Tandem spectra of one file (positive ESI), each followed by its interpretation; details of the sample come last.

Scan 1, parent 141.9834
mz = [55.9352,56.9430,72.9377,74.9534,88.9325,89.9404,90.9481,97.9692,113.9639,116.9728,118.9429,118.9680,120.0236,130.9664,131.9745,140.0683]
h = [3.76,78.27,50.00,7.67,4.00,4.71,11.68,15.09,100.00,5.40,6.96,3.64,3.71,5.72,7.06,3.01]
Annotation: Likely inorganic or metal-containing ion. Elutes at 6.7 min.

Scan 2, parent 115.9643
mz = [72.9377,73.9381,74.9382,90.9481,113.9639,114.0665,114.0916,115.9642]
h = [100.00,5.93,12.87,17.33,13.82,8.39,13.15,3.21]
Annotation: Likely inorganic or metal-containing ion. A better scan would help confirm this. Elutes at 6.7 min.

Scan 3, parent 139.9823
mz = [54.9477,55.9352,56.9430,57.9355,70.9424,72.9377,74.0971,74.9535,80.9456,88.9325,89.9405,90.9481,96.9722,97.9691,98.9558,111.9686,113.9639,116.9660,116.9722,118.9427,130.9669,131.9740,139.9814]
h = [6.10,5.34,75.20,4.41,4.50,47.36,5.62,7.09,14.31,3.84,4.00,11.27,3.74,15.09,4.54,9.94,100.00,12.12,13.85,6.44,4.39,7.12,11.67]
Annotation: Likely inorganic or metal-containing ion. Elutes at 6.7 min.

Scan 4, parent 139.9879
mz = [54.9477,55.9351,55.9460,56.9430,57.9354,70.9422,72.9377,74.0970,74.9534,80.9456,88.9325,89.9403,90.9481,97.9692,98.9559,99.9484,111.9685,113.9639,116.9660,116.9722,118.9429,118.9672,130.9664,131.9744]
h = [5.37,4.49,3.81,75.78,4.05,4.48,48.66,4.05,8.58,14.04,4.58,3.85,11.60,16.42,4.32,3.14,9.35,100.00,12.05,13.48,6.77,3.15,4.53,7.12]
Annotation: Likely inorganic or metal-containing ion. Elutes at 6.6 min.

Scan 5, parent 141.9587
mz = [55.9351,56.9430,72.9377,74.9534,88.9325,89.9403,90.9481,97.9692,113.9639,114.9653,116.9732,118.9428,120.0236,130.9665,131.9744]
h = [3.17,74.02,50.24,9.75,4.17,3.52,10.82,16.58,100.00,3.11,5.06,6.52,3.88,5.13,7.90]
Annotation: Likely inorganic or metal-containing ion. Elutes at 6.7 min.

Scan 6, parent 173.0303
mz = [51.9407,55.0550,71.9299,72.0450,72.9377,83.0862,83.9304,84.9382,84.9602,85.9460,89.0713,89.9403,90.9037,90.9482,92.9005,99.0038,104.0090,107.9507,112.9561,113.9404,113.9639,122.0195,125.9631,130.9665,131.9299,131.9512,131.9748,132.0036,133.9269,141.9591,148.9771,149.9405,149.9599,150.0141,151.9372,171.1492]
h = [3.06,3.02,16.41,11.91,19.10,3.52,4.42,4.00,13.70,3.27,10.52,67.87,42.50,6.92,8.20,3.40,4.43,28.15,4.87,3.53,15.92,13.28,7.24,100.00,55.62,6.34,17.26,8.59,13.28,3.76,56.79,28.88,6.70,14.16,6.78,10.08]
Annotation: Likely inorganic or metal-containing ion. Elutes at 6.7 min.

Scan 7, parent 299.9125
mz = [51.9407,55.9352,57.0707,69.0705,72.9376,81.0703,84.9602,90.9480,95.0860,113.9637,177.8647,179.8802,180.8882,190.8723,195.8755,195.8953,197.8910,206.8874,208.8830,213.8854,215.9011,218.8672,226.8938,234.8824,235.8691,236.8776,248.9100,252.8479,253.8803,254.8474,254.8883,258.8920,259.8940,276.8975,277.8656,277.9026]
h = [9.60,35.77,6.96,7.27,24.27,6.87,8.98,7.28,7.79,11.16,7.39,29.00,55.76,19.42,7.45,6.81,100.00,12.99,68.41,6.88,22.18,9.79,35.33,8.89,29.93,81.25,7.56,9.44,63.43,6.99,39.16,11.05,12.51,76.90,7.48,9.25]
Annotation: Likely inorganic or metal-containing ion. Elutes at 6.6 min.

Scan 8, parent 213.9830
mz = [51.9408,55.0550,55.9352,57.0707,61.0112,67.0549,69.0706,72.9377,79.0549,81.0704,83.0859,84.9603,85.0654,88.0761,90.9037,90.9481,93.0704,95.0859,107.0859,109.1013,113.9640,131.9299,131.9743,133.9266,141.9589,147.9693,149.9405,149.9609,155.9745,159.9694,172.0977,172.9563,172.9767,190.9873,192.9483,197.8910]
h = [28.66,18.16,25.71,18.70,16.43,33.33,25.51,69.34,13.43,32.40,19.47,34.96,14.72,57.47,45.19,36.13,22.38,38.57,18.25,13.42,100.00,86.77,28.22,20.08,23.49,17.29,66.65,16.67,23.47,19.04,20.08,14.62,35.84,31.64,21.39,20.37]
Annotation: Likely inorganic or metal-containing ion. Elutes at 6.6 min.

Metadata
Organism: Mus musculus
Mass spectrometer: Q Exactive
Extract: methanol-water (1:1)
Latitude and longitude as deposited: 35.19 N, 97.44 W
Material: heart slices
Method: C8 column, positive mode, Q Exactive
Dataset: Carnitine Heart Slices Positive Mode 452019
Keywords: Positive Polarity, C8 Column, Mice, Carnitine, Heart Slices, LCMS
